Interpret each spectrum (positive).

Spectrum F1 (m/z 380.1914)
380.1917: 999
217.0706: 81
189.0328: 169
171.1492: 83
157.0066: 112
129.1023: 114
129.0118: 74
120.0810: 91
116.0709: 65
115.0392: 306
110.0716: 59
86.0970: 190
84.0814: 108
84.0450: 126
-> Ion formula probably C16H30NO9+. Another ion of the same compound would help confirm this. RT = 181 s.
Annotated peaks: m/z 380.1917 precursor | m/z 217.0706 C9H13O6+ | m/z 120.0810 C8H10N+ | m/z 116.0709 C5H10NO2+ | m/z 115.0392 C5H7O3+ | m/z 86.0970 C5H12N+ | m/z 84.0814 C5H10N+ | m/z 84.0450 C4H6NO+

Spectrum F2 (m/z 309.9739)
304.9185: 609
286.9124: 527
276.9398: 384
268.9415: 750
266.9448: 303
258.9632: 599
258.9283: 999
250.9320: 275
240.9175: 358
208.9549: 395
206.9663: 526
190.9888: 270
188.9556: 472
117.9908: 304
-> Likely inorganic or metal-containing ion. RT = 34 s

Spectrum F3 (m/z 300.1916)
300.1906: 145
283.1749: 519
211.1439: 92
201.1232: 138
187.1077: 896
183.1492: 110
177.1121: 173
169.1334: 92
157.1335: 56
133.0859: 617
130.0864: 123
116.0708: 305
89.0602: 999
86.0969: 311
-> Ion formula probably C14H26N3O4+. RT = 134 s.
Annotated peaks: m/z 300.1906 precursor | m/z 211.1439 C11H19N2O2+ (loss of C3H7NO2) | m/z 201.1232 C9H17N2O3+ (loss of C5H9NO) | m/z 187.1077 C8H15N2O3+ | m/z 183.1492 C10H19N2O+ | m/z 169.1334 C9H17N2O+ | m/z 157.1335 C8H17N2O+ | m/z 130.0864 C6H12NO2+ | m/z 116.0708 C5H10NO2+ | m/z 86.0969 C5H12N+

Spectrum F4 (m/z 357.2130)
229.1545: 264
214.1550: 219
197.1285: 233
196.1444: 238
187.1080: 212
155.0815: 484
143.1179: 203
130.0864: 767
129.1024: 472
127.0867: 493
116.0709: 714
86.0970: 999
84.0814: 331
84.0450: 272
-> Small ions: 155.0815 C7H11N2O2+, 143.1179 C7H15N2O+, 130.0864 C6H12NO2+, 129.1024 C6H13N2O+, 127.0867 C6H11N2O+, 116.0709 C5H10NO2+. No formula scored well. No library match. RT = 181 s

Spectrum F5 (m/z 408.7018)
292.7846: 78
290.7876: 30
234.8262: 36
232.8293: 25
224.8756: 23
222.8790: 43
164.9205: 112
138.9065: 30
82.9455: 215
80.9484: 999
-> Likely inorganic or metal-containing ion. RT = 40 s

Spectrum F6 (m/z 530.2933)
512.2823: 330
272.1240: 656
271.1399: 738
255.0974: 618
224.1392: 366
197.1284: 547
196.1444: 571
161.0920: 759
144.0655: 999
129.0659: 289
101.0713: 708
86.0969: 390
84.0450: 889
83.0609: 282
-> Small ions: 161.0920 C6H13N2O3+, 144.0655 C6H10NO3+, 129.0659 C5H9N2O2+, 101.0713 C4H9N2O+, 86.0969 C5H12N+, 83.0609 C4H7N2+. Often a marker: 86.0969 (leucine or isoleucine immonium); isomers are possible. No formula scored well. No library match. RT = 134 s

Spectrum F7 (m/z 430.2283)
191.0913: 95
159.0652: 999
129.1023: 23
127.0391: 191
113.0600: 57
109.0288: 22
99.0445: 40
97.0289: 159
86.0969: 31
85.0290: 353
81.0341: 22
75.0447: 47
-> Ion formula probably C17H36NO11+. RT = 84 s.
Annotated peaks: m/z 191.0913 C8H15O5+ | m/z 159.0652 C7H11O4+ | m/z 127.0391 C6H7O3+ | m/z 113.0600 C6H9O2+ | m/z 99.0445 C5H7O2+ | m/z 97.0289 C5H5O2+ | m/z 85.0290 C4H5O2+ | m/z 75.0447 C3H7O2+

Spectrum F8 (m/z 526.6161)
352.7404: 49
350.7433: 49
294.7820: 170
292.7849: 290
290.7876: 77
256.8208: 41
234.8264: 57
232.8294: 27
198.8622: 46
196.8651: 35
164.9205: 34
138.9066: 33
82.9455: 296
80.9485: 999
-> Likely inorganic or metal-containing ion. RT = 45 s

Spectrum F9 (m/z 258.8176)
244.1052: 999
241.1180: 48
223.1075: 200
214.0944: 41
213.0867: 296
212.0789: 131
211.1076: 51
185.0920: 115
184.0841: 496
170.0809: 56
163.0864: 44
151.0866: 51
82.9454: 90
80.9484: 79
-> Likely inorganic or metal-containing ion. This scan alone may not settle the call. RT = 42 s

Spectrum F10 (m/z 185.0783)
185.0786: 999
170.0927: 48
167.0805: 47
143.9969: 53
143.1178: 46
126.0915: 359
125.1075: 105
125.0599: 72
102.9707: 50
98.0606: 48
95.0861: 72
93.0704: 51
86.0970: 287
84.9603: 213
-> No formula scored well. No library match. RT = 81 s

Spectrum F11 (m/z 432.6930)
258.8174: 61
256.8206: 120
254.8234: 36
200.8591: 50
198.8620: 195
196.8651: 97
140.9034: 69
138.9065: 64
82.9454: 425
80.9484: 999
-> Likely inorganic or metal-containing ion. RT = 40 s

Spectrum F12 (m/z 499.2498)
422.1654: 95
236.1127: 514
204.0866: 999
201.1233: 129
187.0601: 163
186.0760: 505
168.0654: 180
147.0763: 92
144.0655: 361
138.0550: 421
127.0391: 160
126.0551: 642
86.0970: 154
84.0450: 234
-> Ion C20H39N2O12+, likely [M+NH4]+ of C20H35NO12; structure open. Likely class: Organooxygen compounds. RT = 166 s.
Annotated peaks: m/z 422.1654 C17H28NO11+ (loss of C3H11NO) | m/z 236.1127 C9H18NO6+ | m/z 204.0866 C8H14NO5+ | m/z 201.1233 C9H17N2O3+ | m/z 187.0601 C8H11O5+ | m/z 186.0760 C8H12NO4+ | m/z 168.0654 C8H10NO3+ | m/z 147.0763 C5H11N2O3+ | m/z 144.0655 C6H10NO3+ | m/z 138.0550 C7H8NO2+ | m/z 127.0391 C6H7O3+ | m/z 126.0551 C6H8NO2+ | m/z 86.0970 C5H12N+ | m/z 84.0450 C4H6NO+

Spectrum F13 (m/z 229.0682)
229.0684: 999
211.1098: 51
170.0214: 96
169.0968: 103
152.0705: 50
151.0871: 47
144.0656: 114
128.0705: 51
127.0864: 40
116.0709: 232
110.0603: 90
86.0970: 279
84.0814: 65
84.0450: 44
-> Small ions: 152.0705 C8H10NO2+, 110.0603 C6H8NO+. No formula scored well. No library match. RT = 79 s

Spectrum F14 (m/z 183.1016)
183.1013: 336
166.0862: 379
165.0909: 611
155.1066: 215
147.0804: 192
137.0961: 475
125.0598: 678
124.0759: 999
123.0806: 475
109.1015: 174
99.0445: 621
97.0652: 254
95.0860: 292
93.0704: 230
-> The ion is C10H15O3+. RT = 178 s.
Annotated peaks: m/z 183.1013 precursor | m/z 165.0909 C10H13O2+ (loss of H2O) | m/z 155.1066 C9H15O2+ (loss of CO) | m/z 147.0804 C10H11O+ (loss of 2 H2O) | m/z 137.0961 C9H13O+ (loss of CH2O2) | m/z 125.0598 C7H9O2+ (loss of C3H6O) | m/z 123.0806 C8H11O+ (loss of C2H4O2) | m/z 109.1015 C8H13+ (loss of C2H2O3) | m/z 99.0445 C5H7O2+ (loss of C5H8O) | m/z 97.0652 C6H9O+ (loss of C4H6O2) | m/z 95.0860 C7H11+ (loss of C3H4O3) | m/z 93.0704 C7H9+ (loss of C3H6O3)

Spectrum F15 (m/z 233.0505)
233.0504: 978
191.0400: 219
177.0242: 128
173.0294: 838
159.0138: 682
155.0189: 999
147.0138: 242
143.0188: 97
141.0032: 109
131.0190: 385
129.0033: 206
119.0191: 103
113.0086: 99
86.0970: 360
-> Losses from the precursor: C2H2O to 191.0400, C2H4O2 to 173.0294. No formula scored well. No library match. RT = 56 s

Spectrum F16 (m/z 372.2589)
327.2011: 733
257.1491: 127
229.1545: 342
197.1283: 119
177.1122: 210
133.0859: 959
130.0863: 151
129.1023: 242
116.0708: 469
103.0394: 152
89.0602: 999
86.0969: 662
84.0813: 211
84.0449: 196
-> The ion is C16H38NO8+. Likely class: Organooxygen compounds. This scan alone may not settle the call. RT = 187 s.
Annotated peaks: m/z 327.2011 C14H31O8+ (loss of C2H7N) | m/z 177.1122 C8H17O4+ | m/z 103.0394 C4H7O3+ | m/z 89.0602 C4H9O2+

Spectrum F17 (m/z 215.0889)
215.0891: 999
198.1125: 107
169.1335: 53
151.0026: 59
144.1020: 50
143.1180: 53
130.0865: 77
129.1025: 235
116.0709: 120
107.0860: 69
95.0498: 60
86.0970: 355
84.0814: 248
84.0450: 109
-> No formula scored well. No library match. RT = 112 s

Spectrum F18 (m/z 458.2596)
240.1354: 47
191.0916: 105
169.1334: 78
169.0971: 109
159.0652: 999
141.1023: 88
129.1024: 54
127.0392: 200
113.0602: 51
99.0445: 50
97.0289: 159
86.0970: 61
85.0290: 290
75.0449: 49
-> Ion C19H40NO11+, likely [M+NH4]+ of C19H36O11; structure open. RT = 77 s.
Annotated peaks: m/z 191.0916 C8H15O5+ | m/z 159.0652 C7H11O4+ | m/z 127.0392 C6H7O3+ | m/z 113.0602 C6H9O2+ | m/z 99.0445 C5H7O2+ | m/z 97.0289 C5H5O2+ | m/z 85.0290 C4H5O2+ | m/z 75.0449 C3H7O2+

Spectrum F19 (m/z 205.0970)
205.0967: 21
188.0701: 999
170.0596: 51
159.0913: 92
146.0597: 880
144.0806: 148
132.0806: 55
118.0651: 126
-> [M+H]+ of C11H12N2O2, probably Tryptophan, NC(Cc1c[nH]c2ccccc12)C(=O)O. Likely class: Indoles and derivatives. RT = 148 s.
Candidates for C11H12N2O2 [M+H]+, with the chance of each: 84% Tryptophan, NC(Cc1c[nH]c2ccccc12)C(=O)O | 16% not listed
Annotated peaks: m/z 205.0967 precursor | m/z 188.0701 C11H10NO2+ (loss of NH3) | m/z 170.0596 C11H8NO+ (loss of H2O + NH3) | m/z 159.0913 C10H11N2+ tryptophan immonium | m/z 146.0597 C9H8NO+ (loss of C2H5NO) | m/z 144.0806 C10H10N+ (loss of CH3NO2) | m/z 132.0806 C9H10N+ (loss of C2H3NO2) | m/z 118.0651 C8H8N+ (loss of C3H5NO2)

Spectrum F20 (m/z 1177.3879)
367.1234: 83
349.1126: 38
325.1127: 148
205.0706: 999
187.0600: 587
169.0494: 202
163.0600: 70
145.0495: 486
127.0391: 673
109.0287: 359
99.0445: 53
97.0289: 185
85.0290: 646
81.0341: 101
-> Small ions: 169.0494 C8H9O4+, 163.0600 C6H11O5+, 145.0495 C6H9O4+, 127.0391 C6H7O3+, 109.0287 C6H5O2+, 99.0445 C5H7O2+, 97.0289 C5H5O2+, 85.0290 C4H5O2+. No formula scored well. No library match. RT = 143 s

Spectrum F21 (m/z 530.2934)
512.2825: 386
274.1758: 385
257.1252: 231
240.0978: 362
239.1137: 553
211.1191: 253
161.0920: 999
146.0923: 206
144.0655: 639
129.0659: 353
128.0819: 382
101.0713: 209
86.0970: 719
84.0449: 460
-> Ion C22H40N7O8+, likely [M+H]+ of C22H39N7O8; structure open. RT = 165 s.
Candidates for C22H39N7O8 [M+H]+, with the chance of each: 13% COC(=O)C(CCC(N)=O)NC(=O)C(CC(C)C)NC(=O)C(CCC(N)=O)NC(=O)C(N)CCC(N)=O (in silico) | 87% not listed
Annotated peaks: m/z 512.2825 C22H38N7O7+ (loss of H2O) | m/z 274.1758 C12H24N3O4+ | m/z 257.1252 C10H17N4O4+ | m/z 240.0978 C10H14N3O4+ | m/z 211.1191 C9H15N4O2+ | m/z 161.0920 C6H13N2O3+ | m/z 146.0923 C5H12N3O2+ | m/z 144.0655 C6H10NO3+ | m/z 129.0659 C5H9N2O2+ | m/z 128.0819 C5H10N3O+ | m/z 101.0713 C4H9N2O+ | m/z 86.0970 C5H12N+ | m/z 84.0449 C4H6NO+

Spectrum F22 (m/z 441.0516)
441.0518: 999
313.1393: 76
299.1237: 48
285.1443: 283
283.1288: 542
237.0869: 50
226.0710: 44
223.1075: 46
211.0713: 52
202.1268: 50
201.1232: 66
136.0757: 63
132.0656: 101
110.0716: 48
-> Small ions: 136.0757 C8H10NO+, 132.0656 C5H10NO3+, 110.0716 C5H8N3+. No formula scored well. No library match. RT = 151 s

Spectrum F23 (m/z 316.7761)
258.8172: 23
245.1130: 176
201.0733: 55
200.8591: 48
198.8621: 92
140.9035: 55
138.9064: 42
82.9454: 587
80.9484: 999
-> Likely inorganic or metal-containing ion. RT = 50 s

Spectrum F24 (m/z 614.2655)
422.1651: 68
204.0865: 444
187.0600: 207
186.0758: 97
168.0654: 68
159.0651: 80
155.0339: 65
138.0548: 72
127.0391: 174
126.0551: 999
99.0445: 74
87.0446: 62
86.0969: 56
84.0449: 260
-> Ranked ion formulas (unconfirmed): C25H44NO16+ 0.88. Under C25H44NO16+: fragment formulas: 422.1651 C17H28NO11+, 204.0865 C8H14NO5+, 187.0600 C8H11O5+, 186.0758 C8H12NO4+, 168.0654 C8H10NO3+, 159.0651 C7H11O4+, 155.0339 C7H7O4+, 127.0391 C6H7O3+, 99.0445 C5H7O2+, 87.0446 C4H7O2+. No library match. RT = 169 s

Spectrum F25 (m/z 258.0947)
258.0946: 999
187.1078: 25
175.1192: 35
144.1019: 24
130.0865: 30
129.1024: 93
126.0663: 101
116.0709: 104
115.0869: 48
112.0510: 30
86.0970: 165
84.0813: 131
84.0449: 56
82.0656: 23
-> Ion formula probably C9H17NNaO6+. Another ion of the same compound would help confirm this. RT = 58 s.
Annotated peaks: m/z 258.0946 precursor | m/z 144.1019 C7H14NO2+ | m/z 130.0865 C6H12NO2+ | m/z 116.0709 C5H10NO2+ | m/z 86.0970 C5H12N+ | m/z 84.0813 C5H10N+ | m/z 84.0449 C4H6NO+ | m/z 82.0656 C5H8N+

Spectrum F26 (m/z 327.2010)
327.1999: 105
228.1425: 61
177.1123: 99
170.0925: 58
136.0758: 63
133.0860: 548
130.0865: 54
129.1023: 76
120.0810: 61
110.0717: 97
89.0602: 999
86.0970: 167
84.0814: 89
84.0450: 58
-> Small ions: 170.0925 C7H12N3O2+, 136.0758 C8H10NO+, 130.0865 C6H12NO2+, 129.1023 C6H13N2O+, 120.0810 C8H10N+, 110.0717 C5H8N3+, 89.0602 C4H9O2+. Often a marker: 89.0602 (polyethylene glycol unit); isomers are possible. No formula scored well. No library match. RT = 170 s

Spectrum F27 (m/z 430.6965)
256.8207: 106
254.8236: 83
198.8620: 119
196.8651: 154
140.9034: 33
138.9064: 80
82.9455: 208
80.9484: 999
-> Likely inorganic or metal-containing ion. RT = 39 s

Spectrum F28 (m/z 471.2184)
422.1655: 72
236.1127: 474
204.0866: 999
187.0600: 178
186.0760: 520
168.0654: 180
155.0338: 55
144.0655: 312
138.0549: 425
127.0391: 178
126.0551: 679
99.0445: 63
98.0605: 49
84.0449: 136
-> Ion formula probably C18H35N2O12+. RT = 156 s.
Annotated peaks: m/z 422.1655 C17H28NO11+ (loss of CH7NO) | m/z 236.1127 C9H18NO6+ | m/z 204.0866 C8H14NO5+ | m/z 187.0600 C8H11O5+ | m/z 186.0760 C8H12NO4+ | m/z 168.0654 C8H10NO3+ | m/z 155.0338 C7H7O4+ | m/z 144.0655 C6H10NO3+ | m/z 138.0549 C7H8NO2+ | m/z 127.0391 C6H7O3+ | m/z 126.0551 C6H8NO2+ | m/z 99.0445 C5H7O2+ | m/z 98.0605 C5H8NO+ | m/z 84.0449 C4H6NO+

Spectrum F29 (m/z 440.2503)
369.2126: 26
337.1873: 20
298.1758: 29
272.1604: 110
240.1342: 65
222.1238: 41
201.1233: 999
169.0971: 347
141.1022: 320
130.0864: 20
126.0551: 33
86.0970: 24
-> Ion formula probably C20H34N5O6+. RT = 145 s.
Annotated peaks: m/z 272.1604 C12H22N3O4+ | m/z 240.1342 C11H18N3O3+ | m/z 222.1238 C11H16N3O2+ | m/z 201.1233 C9H17N2O3+ | m/z 169.0971 C8H13N2O2+ | m/z 141.1022 C7H13N2O+

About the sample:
Source given for the study: environmental samples
Instrument: Q Exactive
Study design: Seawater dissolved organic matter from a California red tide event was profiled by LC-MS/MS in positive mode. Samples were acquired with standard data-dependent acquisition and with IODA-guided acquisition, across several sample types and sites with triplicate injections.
Method: DDA acquisition, positive mode
Material: seawater dissolved organic matter
Data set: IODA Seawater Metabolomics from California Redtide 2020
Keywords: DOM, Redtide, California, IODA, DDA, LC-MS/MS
